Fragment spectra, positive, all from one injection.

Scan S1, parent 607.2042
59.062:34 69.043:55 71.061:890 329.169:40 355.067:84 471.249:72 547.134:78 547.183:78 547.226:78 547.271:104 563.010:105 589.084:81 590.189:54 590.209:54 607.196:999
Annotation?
Low-mass fragments fit 71.061 C3H7N2+, 69.043 C3H5N2+. No confident formula. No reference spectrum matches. It comes off at 183 s.

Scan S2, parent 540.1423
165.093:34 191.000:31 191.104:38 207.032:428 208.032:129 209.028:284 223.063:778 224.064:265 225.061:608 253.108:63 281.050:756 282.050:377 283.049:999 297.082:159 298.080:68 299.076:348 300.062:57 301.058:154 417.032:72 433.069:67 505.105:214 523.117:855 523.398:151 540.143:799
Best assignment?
Neutral losses: NH3 to 523.117, H2O + NH3 to 505.105. No confident formula. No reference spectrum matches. It comes off at 243 s.

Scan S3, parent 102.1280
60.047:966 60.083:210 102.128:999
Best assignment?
Tentative composition C6H16N+. It comes off at 255 s.

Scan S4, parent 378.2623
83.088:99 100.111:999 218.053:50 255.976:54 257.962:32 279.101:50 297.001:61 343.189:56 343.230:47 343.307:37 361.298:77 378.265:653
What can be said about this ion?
Tentative composition C22H36NO4+. The call may need more than this one scan. (p = 0.56). It comes off at 261 s.
Candidates for C22H35NO4 [M+H]+, with the chance of each: 0.10 CCCCCCCCOC(=O)c1ccccc1C(=O)OCCN(CC)CC; 0.90 none of these
Peak assignments: 378.265 = C22H36NO4+ precursor; 100.111 = C6H14N+

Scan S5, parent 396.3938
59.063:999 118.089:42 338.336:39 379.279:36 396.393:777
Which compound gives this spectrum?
Tentative composition C24H50N3O+. Another ion of the same compound would help confirm this. Some main peaks are unassigned, so the spectrum may be mixed. It comes off at 276 s.

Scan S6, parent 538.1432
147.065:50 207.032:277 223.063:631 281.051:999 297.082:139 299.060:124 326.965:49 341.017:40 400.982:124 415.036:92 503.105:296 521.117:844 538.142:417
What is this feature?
Neutral losses: NH3 to 521.117, H2O + NH3 to 503.105. No confident formula. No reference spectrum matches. It comes off at 279 s.

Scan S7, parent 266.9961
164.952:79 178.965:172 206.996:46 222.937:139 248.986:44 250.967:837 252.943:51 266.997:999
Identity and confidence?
Likely inorganic or metal-containing ion. (p = 0.80). It comes off at 285 s.

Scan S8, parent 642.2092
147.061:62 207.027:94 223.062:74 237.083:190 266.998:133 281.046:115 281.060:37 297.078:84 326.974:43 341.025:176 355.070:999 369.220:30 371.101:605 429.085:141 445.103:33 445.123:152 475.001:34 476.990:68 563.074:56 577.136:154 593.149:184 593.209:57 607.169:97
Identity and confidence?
Likely siloxane background ion. (p = 0.95). It comes off at 316 s.

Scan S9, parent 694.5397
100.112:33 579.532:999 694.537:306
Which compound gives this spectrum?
Ion formula C37H77NO8P+; adduct and structure open. It comes off at 319 s.

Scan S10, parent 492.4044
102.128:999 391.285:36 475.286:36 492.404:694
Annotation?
Low-mass fragments fit 102.128 C6H16N+. Candidate ion formulas, none certain: C30H54NO4+ (score 0.55, explains 47%). The first would be C30H53NO4 as [M+H]+. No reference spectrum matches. It comes off at 323 s.

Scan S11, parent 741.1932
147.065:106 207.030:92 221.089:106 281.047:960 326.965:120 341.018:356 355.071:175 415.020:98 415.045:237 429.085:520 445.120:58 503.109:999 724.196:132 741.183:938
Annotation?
Likely siloxane background ion. (p = 0.95). It comes off at 333 s.

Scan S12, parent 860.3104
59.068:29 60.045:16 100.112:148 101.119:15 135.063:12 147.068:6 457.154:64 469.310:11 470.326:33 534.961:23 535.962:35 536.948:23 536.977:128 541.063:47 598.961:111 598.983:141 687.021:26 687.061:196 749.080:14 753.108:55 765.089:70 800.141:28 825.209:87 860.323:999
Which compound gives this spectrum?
Low-mass fragments fit 100.112 C6H14N+, 60.045 C2H6NO+. No confident formula. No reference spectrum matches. It comes off at 334 s.

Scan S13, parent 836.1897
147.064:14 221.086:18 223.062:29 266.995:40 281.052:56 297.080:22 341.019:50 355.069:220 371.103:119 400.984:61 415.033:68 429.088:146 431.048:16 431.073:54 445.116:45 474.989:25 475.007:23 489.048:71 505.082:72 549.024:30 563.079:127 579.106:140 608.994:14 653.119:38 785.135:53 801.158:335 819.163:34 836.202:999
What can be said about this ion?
Neutral losses: NH3 to 819.163, H2O + NH3 to 801.158. No confident formula. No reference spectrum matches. It comes off at 337 s.

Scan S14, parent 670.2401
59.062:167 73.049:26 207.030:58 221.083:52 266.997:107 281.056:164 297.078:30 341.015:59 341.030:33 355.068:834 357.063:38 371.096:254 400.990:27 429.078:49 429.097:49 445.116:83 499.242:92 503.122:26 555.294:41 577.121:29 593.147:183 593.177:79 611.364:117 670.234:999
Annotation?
Likely siloxane background ion. (p = 0.95). It comes off at 360 s.

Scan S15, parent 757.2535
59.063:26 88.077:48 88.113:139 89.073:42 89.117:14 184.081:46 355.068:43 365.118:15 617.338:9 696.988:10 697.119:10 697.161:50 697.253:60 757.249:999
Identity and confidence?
Low-mass fragments fit 88.113 C5H14N+, 88.077 C4H10NO+. No confident formula. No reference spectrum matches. It comes off at 363 s.

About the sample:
Sample: method: QTOF positive mode; run type: standard; material: lipid standards
Title: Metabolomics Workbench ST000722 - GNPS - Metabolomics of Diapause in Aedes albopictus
